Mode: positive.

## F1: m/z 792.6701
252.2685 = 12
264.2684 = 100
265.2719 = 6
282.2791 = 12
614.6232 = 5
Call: Likely the lipid HexCer 42:2;O2 (C48H91NO8, [M+H-H2O]+). Eluted at 1406 s.
Peaks: 252.2685 = C17H34N+ | 264.2684 = C18H34N+ | 282.2791 = C18H36NO+ | 614.6232 = C42H80NO+

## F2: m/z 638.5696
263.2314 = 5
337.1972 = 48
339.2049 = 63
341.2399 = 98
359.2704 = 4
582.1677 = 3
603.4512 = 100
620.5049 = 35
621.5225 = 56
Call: Ion formula probably C39H76NO5+. This scan alone may not settle the call. Some main peaks are unassigned, so the spectrum may be mixed. Eluted at 1408 s.

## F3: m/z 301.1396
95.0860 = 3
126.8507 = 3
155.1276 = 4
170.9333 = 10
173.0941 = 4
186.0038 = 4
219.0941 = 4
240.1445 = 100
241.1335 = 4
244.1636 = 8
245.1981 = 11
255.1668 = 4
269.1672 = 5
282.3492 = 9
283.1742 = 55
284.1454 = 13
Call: Composition C16H22NaO4+; not identified further. Another ion of the same compound would help confirm this. Eluted at 1413 s.

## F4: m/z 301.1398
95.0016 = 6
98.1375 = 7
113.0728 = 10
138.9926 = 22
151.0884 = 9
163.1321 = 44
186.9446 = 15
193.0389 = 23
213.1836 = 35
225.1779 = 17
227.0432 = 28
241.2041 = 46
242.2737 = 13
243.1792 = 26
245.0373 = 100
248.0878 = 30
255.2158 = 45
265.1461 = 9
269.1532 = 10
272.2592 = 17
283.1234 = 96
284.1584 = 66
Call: Composition C16H22NaO4+; not identified further. Another ion of the same compound would help confirm this. Eluted at 1421 s.

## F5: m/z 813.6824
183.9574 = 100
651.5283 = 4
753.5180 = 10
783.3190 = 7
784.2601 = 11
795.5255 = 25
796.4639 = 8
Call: Ion formula probably C47H94N2O6P+. This scan alone may not settle the call. Eluted at 1427 s.

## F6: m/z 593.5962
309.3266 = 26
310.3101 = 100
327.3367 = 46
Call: [M+H]+ of C38H76N2O2; probably CCCCCCCCCCCCCCCCCC(=O)NCCNC(=O)CCCCCCCCCCCCCCCCC or a near isomer. Class: Fatty Acyls. Eluted at 1432 s.
Candidates for C38H76N2O2 [M+H]+, with the chance of each: CCCCCCCCCCCCCCCCCC(=O)NCCNC(=O)CCCCCCCCCCCCCCCCC (0.75) | none of these (0.25)
Peaks: 309.3266 = C20H41N2+ | 310.3101 = C20H40NO+ | 327.3367 = C20H43N2O+

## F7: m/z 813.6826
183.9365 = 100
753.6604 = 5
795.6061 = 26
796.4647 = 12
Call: Ion formula probably C47H94N2O6P+. This scan alone may not settle the call. Some main peaks are unassigned, so the spectrum may be mixed. Eluted at 1439 s.

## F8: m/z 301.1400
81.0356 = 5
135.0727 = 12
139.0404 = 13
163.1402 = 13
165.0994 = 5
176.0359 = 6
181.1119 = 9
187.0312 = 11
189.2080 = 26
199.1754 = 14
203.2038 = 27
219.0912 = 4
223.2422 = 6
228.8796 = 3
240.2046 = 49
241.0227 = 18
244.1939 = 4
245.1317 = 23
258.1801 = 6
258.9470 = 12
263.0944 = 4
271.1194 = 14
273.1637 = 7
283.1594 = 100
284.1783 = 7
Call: Composition C16H22NaO4+; not identified further. Another ion of the same compound would help confirm this. Eluted at 1443 s.

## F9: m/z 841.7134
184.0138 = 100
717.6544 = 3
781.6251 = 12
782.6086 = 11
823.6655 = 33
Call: Likely the lipid SM 44:2;O2 (C49H97N2O6P, [M+H]+). This scan alone may not settle the call. Eluted at 1449 s.

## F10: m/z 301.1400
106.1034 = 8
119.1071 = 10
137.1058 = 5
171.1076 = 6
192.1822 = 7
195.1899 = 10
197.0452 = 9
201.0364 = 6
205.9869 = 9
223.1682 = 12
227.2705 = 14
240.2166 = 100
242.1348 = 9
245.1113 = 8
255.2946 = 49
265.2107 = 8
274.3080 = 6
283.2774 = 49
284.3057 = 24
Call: Composition C16H22NaO4+; not identified further. Another ion of the same compound would help confirm this. Eluted at 1456 s.

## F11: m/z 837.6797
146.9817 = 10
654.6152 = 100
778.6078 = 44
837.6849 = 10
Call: Likely the lipid SM 42:1;O2 (C47H95N2O6P, [M+Na]+). Eluted at 1462 s.
Peaks: 146.9817 = C2H5NaO4P+ | 778.6078 = C44H86NNaO6P+ loss of C3H9N | 837.6849 = C47H95N2NaO6P+ (precursor)

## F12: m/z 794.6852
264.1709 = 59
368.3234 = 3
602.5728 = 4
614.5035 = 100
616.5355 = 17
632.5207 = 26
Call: Composition C48H92NO7+; not identified further. This scan alone may not settle the call. Eluted at 1464 s.

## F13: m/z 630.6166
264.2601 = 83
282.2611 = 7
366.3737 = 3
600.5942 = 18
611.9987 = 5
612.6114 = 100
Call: Ion formula probably C42H80NO2+. This scan alone may not settle the call. Some main peaks are unassigned, so the spectrum may be mixed. Eluted at 1465 s.

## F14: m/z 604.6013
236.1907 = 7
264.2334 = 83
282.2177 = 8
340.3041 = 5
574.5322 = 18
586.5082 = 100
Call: Composition C40H78NO2+; not identified further. This scan alone may not settle the call. Some main peaks are unassigned, so the spectrum may be mixed. Eluted at 1466 s.

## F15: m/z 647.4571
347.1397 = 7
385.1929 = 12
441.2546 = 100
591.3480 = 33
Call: Tentatively Irgafos 168, CC(C)(C)c1ccc(OP(Oc2ccc(C(C)(C)C)cc2C(C)(C)C)Oc2ccc(C(C)(C)C)cc2C(C)(C)C)c(C(C)(C)C)c1 (C42H63O3P, [M+H]+). Class: Benzene and substituted derivatives. This scan alone may not settle the call. Eluted at 1469 s.
Candidates for C42H63O3P [M+H]+, with the chance of each: Irgafos 168, CC(C)(C)c1ccc(OP(Oc2ccc(C(C)(C)C)cc2C(C)(C)C)Oc2ccc(C(C)(C)C)cc2C(C)(C)C)c(C(C)(C)C)c1 (0.53) | tris(3,5-ditert-butylphenyl) phosphite, CC(C)(C)c1cc(OP(Oc2cc(C(C)(C)C)cc(C(C)(C)C)c2)Oc2cc(C(C)(C)C)cc(C(C)(C)C)c2)cc(C(C)(C)C)c1 (0.03) | none of these (0.44)
Peaks: 385.1929 = C23H30O3P+ | 441.2546 = C27H38O3P+

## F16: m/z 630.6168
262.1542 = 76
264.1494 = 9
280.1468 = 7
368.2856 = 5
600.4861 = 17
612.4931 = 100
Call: Composition C42H80NO2+; not identified further. This scan alone may not settle the call. Some main peaks are unassigned, so the spectrum may be mixed. Eluted at 1475 s.

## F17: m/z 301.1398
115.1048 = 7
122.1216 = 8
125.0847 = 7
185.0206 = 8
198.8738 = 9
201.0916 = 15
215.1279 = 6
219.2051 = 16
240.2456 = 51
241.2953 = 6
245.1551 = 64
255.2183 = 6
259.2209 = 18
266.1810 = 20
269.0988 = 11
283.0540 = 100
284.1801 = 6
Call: Composition C16H22NaO4+; not identified further. Another ion of the same compound would help confirm this. Eluted at 1476 s.

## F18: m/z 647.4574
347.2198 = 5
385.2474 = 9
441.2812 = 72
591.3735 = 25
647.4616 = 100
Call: Composition C42H64O3P+; not identified further. This scan alone may not settle the call. Eluted at 1477 s.

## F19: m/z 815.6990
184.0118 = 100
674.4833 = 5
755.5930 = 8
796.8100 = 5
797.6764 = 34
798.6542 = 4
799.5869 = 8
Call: Ion formula probably C47H96N2O6P+. This scan alone may not settle the call. Eluted at 1487 s.

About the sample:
Organism or sample type: Homo sapiens
Acquired on: LTQ Velos ETD
Study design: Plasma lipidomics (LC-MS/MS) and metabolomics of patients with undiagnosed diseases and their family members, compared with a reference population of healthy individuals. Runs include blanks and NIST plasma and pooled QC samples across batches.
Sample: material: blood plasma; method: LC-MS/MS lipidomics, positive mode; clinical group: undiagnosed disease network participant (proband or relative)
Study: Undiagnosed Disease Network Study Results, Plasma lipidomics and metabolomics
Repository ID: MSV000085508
